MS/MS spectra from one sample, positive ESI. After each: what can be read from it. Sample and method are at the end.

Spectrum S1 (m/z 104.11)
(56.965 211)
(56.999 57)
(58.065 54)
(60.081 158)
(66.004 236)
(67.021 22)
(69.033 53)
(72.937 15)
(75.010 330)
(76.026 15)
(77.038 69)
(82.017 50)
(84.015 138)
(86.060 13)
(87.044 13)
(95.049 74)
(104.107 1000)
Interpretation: Not annotated. It comes off at 1.4 min.

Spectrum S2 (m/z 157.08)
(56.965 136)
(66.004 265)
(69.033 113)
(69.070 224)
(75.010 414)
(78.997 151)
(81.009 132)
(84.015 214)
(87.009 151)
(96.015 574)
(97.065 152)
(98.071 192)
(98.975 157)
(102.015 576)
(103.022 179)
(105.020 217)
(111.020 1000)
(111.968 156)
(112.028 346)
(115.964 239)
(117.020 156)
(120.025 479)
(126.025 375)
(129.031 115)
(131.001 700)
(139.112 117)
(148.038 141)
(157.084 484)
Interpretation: Low-mass fragments fit 69.070 C5H9+. It comes off at 1.4 min.

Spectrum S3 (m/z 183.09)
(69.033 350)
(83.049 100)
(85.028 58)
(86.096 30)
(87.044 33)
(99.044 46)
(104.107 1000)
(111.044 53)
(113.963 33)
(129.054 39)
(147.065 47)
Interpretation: Low-mass fragments fit 104.107 C5H14NO+. Commonly read as 104.107 (choline), though other structures fit. It comes off at 1.4 min.

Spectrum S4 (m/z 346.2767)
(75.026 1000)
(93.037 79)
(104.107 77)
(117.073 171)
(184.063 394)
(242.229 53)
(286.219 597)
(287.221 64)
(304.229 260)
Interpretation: Low-mass fragments fit 104.107 C5H14NO+. It comes off at 1.4 min.

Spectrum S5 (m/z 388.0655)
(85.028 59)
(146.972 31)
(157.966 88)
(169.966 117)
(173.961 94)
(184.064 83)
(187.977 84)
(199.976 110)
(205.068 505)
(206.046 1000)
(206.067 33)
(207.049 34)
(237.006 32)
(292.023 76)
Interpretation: Unknown. It comes off at 1.4 min.

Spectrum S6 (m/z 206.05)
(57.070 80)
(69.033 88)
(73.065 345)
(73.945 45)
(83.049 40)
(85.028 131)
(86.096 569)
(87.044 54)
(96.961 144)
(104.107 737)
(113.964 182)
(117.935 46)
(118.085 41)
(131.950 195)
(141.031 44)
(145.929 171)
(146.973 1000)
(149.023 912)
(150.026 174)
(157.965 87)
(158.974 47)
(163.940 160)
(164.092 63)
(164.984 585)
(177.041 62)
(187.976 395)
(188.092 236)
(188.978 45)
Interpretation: Low-mass fragments fit 87.044 C4H7O2+, 86.096 C5H12N+, 57.070 C4H9+. Commonly read as 86.096 (leucine or isoleucine immonium), though other structures fit. It comes off at 1.4 min.

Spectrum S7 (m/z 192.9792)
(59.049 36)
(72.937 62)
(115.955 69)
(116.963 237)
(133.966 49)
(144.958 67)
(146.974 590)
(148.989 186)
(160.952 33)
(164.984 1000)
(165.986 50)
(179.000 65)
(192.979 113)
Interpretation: Reads as inorganic or metal-containing ion. Estimated probability 0.80. It comes off at 1.4 min.

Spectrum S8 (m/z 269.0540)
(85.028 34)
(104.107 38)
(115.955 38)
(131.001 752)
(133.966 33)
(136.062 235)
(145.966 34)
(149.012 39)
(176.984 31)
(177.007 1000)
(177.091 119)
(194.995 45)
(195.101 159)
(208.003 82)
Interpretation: Likely calcium adduct ion: CaC7H17O8+. Estimated probability 0.51. It comes off at 1.4 min.

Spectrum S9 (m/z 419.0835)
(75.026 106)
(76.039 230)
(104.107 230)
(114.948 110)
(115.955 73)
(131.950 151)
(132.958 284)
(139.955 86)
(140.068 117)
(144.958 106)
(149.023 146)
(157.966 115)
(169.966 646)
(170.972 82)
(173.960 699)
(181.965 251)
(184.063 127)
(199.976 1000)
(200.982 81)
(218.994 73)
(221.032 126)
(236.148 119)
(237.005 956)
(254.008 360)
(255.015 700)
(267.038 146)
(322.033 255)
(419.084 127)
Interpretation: Likely iron adduct ion: FeC12H27O12+. Estimated probability 0.80. It comes off at 1.3 min.

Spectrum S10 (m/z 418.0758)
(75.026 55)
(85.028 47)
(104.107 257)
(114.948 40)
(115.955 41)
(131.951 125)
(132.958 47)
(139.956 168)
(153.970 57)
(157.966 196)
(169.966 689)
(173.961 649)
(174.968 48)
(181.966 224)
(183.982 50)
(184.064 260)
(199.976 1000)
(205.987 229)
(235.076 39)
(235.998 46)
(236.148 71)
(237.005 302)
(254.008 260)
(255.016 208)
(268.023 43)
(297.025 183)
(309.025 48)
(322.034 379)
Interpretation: Likely iron adduct ion: FeC12H26O12+. Estimated probability 0.56. It comes off at 1.4 min.

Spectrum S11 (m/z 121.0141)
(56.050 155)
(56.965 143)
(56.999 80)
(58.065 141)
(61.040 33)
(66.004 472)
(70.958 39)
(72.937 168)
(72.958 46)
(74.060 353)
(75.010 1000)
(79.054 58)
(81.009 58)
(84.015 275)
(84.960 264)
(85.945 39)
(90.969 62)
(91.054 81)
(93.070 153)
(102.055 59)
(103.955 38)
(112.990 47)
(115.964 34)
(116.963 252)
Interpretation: No confident match or formula. It comes off at 1.4 min.

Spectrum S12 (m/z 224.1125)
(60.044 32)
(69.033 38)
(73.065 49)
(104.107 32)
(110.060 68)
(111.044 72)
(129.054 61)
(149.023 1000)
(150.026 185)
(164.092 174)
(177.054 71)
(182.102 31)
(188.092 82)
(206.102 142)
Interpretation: Unassigned. It comes off at 1.5 min.

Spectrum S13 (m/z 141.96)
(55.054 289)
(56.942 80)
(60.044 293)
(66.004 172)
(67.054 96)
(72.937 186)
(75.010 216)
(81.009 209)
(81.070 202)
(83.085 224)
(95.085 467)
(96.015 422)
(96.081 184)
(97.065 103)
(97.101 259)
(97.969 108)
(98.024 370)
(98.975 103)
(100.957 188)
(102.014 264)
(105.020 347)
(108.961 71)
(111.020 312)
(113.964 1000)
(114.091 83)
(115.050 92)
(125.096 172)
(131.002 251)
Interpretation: Likely iron adduct ion: FeC3H4NO2+. A better scan would help confirm this. Estimated probability 0.94. It comes off at 1.3 min.

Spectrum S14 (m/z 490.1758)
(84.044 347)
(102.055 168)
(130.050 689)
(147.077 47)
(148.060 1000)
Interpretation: Likely magnesium adduct ion: MgC17H30N4O11+. Estimated probability 0.56. It comes off at 1.4 min.

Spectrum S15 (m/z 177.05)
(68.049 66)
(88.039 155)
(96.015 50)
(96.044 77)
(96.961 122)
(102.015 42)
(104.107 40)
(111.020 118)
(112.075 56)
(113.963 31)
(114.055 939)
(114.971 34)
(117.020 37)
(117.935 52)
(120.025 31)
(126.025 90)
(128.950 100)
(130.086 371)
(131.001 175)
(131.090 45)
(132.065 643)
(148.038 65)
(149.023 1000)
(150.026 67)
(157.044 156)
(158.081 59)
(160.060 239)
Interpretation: Low-mass fragments fit 88.039 C3H6NO2+. It comes off at 1.4 min.

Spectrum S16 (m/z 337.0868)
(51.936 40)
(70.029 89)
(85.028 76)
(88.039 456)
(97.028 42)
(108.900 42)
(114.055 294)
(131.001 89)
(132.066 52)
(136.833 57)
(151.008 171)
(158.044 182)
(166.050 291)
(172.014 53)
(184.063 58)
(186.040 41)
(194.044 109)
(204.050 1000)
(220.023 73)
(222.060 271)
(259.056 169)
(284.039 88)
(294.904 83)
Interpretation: Low-mass fragments fit 88.039 C3H6NO2+, 70.029 C3H4NO+. It comes off at 1.3 min.

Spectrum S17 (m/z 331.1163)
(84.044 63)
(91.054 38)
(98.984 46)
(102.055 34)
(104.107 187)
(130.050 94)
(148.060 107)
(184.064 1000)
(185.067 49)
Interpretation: Low-mass fragments fit 104.107 C5H14NO+. Commonly read as 104.107 (choline), though other structures fit. It comes off at 1.3 min.

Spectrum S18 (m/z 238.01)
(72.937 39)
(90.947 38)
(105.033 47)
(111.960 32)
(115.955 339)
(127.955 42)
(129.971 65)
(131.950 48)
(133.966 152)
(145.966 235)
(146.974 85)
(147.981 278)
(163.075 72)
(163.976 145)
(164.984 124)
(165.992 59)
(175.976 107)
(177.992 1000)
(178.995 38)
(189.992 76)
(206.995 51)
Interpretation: Reads as inorganic or metal-containing ion. Estimated probability 0.80. It comes off at 1.5 min.

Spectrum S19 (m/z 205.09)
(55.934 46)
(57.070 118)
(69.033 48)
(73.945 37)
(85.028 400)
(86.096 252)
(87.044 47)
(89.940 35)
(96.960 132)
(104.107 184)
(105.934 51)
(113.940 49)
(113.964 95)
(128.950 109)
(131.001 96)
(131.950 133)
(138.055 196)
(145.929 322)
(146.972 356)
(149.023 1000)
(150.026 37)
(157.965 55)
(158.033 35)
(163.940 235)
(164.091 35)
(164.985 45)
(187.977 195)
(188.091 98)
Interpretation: Low-mass fragments fit 57.070 C4H9+. It comes off at 1.4 min.

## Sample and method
Listed for the study as a whole: Bacteria, Fungi
Mass spectrometer: Q Exactive Plus
This injection: material: surface swab extract (ethanol) of wetted wood coupon; extract: ethanol swab extract; method: reverse phase LC-MS/MS, Q Exactive Plus
Title: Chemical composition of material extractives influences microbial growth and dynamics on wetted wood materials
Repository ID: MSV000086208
